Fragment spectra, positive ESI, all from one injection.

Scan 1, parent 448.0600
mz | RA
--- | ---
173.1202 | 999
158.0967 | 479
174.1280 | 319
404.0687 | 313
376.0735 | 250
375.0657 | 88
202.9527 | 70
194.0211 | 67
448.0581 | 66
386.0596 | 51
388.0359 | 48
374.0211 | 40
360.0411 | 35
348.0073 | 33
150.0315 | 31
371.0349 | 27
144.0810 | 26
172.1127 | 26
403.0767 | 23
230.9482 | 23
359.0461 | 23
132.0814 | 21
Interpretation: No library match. Formula: undetermined. Small ions: 174.1280 C12H16N+, 158.0967 C11H12N+. Eluted at 12.5 min.

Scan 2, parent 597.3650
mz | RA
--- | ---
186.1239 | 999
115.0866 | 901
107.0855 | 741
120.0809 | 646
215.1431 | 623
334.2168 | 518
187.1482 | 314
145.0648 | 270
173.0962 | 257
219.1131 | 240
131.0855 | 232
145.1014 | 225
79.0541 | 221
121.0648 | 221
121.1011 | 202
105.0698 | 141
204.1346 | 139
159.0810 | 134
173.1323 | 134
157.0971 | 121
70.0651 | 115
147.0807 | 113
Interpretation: Best ion formula, uncertain: C33H49N4O6+. Confidence 0.63. Eluted at 12.8 min.
Peaks: m/z 334.2168 C23H28NO+ | m/z 219.1131 C12H15N2O2+ | m/z 215.1431 C15H19O+ | m/z 204.1346 C8H18N3O3+ | m/z 187.1482 C14H19+ | m/z 186.1239 C8H16N3O2+ | m/z 173.1323 C13H17+ | m/z 173.0962 C12H13O+ | m/z 159.0810 C11H11O+ | m/z 157.0971 C7H13N2O2+ | m/z 147.0807 C10H11O+ | m/z 145.1014 C11H13+ | m/z 145.0648 C10H9O+ | m/z 131.0855 C10H11+ | m/z 121.1011 C9H13+ | m/z 121.0648 C8H9O+ | m/z 120.0809 C8H10N+ | m/z 115.0866 C5H11N2O+ | m/z 107.0855 C8H11+ | m/z 105.0698 C8H9+ | m/z 79.0541 C6H7+ | m/z 70.0651 C4H8N+

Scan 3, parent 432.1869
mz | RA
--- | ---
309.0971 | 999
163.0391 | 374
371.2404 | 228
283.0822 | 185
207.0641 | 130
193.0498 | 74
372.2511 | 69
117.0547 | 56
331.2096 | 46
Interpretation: C19H30NO10+; most likely C19H26O10 as [M+NH4]+. No structure assigned. Eluted at 13.1 min.

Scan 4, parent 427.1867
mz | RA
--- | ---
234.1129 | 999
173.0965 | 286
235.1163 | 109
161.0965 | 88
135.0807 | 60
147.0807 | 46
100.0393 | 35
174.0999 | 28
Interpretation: [M+H]+ of C23H26N2O6, probably CC(C)(c1ccc(OCC2CNC(=O)O2)cc1)c1ccc(OCC2CNC(=O)O2)cc1. Class: Benzene and substituted derivatives. Confidence 0.72. Eluted at 13.2 min.
Peaks: m/z 234.1129 C13H16NO3+ (*C(C)(C)c1ccc(OCC2CNC(=O)O2)cc1) | m/z 173.0965 C12H13O+ | m/z 161.0965 C11H13O+ | m/z 147.0807 C10H11O+ | m/z 135.0807 C9H11O+
Candidates for C23H26N2O6 [M+H]+, with the chance of each: 0.72 CC(C)(c1ccc(OCC2CNC(=O)O2)cc1)c1ccc(OCC2CNC(=O)O2)cc1 | 0.28 not listed

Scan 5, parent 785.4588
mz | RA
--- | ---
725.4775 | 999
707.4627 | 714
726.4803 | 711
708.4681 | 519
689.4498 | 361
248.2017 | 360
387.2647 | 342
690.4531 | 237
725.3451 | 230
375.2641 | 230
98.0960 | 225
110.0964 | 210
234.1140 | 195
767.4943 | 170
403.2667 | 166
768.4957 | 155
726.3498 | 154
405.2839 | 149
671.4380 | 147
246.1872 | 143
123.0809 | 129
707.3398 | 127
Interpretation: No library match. Formula: undetermined. Small ions: 123.0809 C8H11O+, 110.0964 C7H12N+, 98.0960 C6H12N+. Eluted at 13.2 min.

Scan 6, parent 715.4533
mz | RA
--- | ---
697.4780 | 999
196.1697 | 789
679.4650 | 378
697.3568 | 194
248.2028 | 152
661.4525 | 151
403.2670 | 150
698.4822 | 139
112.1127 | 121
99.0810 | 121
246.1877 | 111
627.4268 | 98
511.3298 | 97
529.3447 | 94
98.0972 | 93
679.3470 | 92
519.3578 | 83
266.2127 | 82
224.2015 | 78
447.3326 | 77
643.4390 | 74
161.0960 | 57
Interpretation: Best ion formula, uncertain: C40H63N2O9+. This scan alone may not settle the call. Eluted at 13.4 min.

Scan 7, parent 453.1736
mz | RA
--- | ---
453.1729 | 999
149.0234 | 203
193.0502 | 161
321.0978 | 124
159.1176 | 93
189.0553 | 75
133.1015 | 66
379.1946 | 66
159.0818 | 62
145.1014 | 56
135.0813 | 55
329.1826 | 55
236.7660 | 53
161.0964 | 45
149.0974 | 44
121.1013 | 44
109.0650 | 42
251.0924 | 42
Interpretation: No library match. Formula: undetermined. Small ions: 145.1014 C11H13+, 133.1015 C10H13+, 121.1013 C9H13+, 109.0650 C7H9O+. Eluted at 13.7 min.

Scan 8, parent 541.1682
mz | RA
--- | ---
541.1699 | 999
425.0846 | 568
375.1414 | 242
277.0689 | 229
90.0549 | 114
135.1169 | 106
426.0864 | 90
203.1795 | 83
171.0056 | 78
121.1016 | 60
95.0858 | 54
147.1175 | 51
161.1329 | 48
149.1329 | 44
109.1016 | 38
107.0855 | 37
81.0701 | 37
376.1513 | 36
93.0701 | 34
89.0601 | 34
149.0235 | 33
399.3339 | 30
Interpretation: C26H30NaO11+; most likely C26H30O11 as [M+Na]+. No structure assigned. Confidence 0.88. Eluted at 14.0 min.
Peaks: m/z 541.1699 precursor | m/z 425.0846 C20H18NaO9+ | m/z 375.1414 C18H24NaO7+ | m/z 277.0689 C12H14NaO6+ | m/z 203.1795 C15H23+ | m/z 161.1329 C12H17+ | m/z 149.1329 C11H17+ | m/z 149.0235 C8H5O3+ | m/z 147.1175 C11H15+ | m/z 135.1169 C10H15+ | m/z 121.1016 C9H13+ | m/z 109.1016 C8H13+ | m/z 107.0855 C8H11+ | m/z 95.0858 C7H11+ | m/z 93.0701 C7H9+ | m/z 89.0601 C4H9O2+ | m/z 81.0701 C6H9+

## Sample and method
Source given for the study: environmental samples
Instrument: Q Exactive
Preparation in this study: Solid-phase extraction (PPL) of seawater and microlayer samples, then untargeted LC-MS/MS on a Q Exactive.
Sample: material: total organic matter; extract: solid-phase extraction (PPL); setting: seaspray mesocosm
Project: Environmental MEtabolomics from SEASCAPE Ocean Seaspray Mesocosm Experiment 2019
